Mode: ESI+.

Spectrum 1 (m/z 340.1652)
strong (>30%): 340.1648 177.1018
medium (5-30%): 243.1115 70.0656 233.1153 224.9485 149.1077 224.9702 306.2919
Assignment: Ion formula probably C19H22N3O3+. Estimated probability 0.58. RT = 2.7 min.
Peak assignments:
70.0656 C4H8N+
149.1077 C9H13N2+ loss of C10H9NO3
177.1018 C10H13N2O+ loss of C9H9NO2
233.1153 C12H15N3O2+•
340.1648 C19H22N3O3+ precursor

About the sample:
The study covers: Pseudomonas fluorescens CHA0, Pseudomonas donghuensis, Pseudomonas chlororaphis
Instrument: Q Exactive HF
Study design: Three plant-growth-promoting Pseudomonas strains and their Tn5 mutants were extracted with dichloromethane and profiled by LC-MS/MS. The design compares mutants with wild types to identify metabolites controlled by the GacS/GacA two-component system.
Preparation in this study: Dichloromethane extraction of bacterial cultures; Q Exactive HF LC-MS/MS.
This injection: extract: dichloromethane
Dataset: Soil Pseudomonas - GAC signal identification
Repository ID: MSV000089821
